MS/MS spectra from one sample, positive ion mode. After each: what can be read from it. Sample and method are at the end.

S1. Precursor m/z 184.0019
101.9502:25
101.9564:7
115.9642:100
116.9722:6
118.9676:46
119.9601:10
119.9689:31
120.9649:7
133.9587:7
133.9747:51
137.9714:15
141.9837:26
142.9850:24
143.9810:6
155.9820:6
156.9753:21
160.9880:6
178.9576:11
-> Reads as inorganic or metal-containing ion. Observed at 333 s.

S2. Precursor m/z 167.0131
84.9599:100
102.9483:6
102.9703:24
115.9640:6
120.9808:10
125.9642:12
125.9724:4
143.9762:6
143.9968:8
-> Reads as inorganic or metal-containing ion. Observed at 334 s.

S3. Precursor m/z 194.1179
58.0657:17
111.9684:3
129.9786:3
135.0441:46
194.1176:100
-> Best ion formula, uncertain: C11H16NO2+. The call may need more than this one scan. Observed at 337 s.
Assigned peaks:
  194.1176 = C11H16NO2+ (precursor)
  135.0441 = C8H7O2+ loss of C3H9N
  58.0657 = C3H8N+
Structure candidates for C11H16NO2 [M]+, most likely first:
  (4-carboxyphenyl)methyl-trimethylazanium, C[N+](C)(C)Cc1ccc(C(=O)O)cc1 0.41
  (3-carboxyphenyl)methyl-trimethylazanium, C[N+](C)(C)Cc1cccc(C(=O)O)c1 0.04
  none of these 0.55

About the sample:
Instrument: Q Exactive
Run type: blank
Title: Pilot Data - Human Rheumatoid arthritis
Accession: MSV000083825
